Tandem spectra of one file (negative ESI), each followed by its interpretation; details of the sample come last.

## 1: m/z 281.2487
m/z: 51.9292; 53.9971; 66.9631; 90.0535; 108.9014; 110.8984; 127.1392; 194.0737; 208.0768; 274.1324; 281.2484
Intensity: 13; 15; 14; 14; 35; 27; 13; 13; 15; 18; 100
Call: Ion formula probably C18H33O2-. Some main peaks are unassigned, so the spectrum may be mixed. Elutes at 0.4 min. Energy setting: 35.

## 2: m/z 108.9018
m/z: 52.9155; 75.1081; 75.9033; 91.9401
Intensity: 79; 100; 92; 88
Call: Likely inorganic or metal-containing ion. Elutes at 0.5 min. Energy setting: 35.

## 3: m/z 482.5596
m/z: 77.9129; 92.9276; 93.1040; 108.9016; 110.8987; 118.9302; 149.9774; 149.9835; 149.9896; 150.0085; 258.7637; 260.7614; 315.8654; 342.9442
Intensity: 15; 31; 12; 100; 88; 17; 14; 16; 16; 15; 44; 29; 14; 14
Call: Likely inorganic or metal-containing ion. Elutes at 0.4 min. Energy setting: 35.

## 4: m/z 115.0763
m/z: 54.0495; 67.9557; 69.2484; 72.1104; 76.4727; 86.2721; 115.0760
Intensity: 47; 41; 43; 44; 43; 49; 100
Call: Ion formula probably C6H11O2-. This scan alone may not settle the call. Some main peaks are unassigned, so the spectrum may be mixed. Elutes at 0.4 min. Energy setting: 35.

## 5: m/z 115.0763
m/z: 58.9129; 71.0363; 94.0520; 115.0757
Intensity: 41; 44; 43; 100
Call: Ion formula probably C6H11O2-. This scan alone may not settle the call. Some main peaks are unassigned, so the spectrum may be mixed. Elutes at 0.5 min. Energy setting: 35.

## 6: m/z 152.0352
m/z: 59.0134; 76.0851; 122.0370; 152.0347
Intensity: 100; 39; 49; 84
label: C2H3O2- (loss of C5H3NO); -; -; C7H6NO3- precursor
Call: Ion C7H6NO3-, likely [M-H]- of C7H7NO3; structure open. Elutes at 0.5 min. Energy setting: 35.

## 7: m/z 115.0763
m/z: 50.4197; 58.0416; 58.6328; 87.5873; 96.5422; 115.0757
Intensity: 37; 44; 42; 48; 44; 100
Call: Ion formula probably C6H11O2-. This scan alone may not settle the call. Some main peaks are unassigned, so the spectrum may be mixed. Elutes at 0.3 min. Energy setting: 35.

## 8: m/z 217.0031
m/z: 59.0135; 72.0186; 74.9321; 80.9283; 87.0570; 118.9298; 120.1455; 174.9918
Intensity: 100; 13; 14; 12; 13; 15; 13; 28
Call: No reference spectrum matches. Candidate ion formulas, none certain: C4H11O6P2-, score 0.10. Neutral losses: C2H2O to 174.9918. Elutes at 0.5 min. Energy setting: 35.

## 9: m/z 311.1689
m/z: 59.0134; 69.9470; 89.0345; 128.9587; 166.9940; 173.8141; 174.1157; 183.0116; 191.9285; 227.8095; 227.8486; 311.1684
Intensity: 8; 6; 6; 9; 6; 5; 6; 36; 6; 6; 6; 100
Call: The ion is C17H27O3S-. This scan alone may not settle the call. Elutes at 0.4 min. Energy setting: 35.

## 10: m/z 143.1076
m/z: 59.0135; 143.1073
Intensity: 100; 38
label: C2H3O2- (loss of C6H12); C8H15O2- precursor
Call: Ion C8H15O2-, likely [M-H]- of C8H16O2; structure open. This scan alone may not settle the call. Elutes at 0.3 min. Energy setting: 35.
Possible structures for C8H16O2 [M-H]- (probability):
0.22 Hexyl acetate, CCCCCCOC(C)=O
0.78 not listed

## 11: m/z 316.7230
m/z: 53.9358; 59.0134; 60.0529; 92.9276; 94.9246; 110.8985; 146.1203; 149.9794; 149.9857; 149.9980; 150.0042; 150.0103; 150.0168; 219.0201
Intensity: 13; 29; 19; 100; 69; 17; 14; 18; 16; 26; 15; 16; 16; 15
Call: Likely inorganic or metal-containing ion. This scan alone may not settle the call. Elutes at 0.3 min. Energy setting: 35.

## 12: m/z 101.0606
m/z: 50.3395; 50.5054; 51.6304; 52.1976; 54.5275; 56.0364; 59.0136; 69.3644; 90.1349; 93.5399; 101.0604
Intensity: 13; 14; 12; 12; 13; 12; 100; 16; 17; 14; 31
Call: Ion C5H9O2-, likely [M-H]- of C5H10O2; structure open. Elutes at 0.3 min. Energy setting: 35.

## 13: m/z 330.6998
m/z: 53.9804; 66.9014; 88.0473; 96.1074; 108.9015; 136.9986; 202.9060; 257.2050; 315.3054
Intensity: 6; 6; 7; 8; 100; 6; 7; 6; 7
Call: Likely inorganic or metal-containing ion. This scan alone may not settle the call. Elutes at 0.5 min. Energy setting: 35.

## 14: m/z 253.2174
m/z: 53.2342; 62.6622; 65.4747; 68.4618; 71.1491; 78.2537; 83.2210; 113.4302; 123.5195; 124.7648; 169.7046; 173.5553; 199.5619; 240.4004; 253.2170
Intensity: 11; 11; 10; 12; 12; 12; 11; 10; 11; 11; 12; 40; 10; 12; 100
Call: Ion formula probably C16H29O2-. This scan alone may not settle the call. Some main peaks are unassigned, so the spectrum may be mixed. Elutes at 0.4 min. Energy setting: 35.

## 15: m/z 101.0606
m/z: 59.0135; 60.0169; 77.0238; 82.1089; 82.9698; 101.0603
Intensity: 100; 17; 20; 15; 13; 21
label: C2H3O2- (loss of C3H6); -; -; -; -; C5H9O2- precursor
Call: Ion C5H9O2-, likely [M-H]- of C5H10O2; structure open. This scan alone may not settle the call. Elutes at 0.4 min. Energy setting: 35.

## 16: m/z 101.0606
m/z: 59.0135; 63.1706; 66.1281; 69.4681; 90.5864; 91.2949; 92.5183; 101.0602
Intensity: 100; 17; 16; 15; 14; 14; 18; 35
label: C2H3O2- (loss of C3H6); -; -; -; -; -; -; C5H9O2- precursor
Call: The ion is C5H9O2-. This scan alone may not settle the call. Elutes at 0.5 min. Energy setting: 35.

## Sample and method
Organism or sample type: Vibrio cholerae
Acquired on: Thermo Fusion Orbitrap
Run details: material: bacterial cells; strain: N16961 background; method: hilic neg; genotype: wild type; sample source: Bacterial origin
Dataset: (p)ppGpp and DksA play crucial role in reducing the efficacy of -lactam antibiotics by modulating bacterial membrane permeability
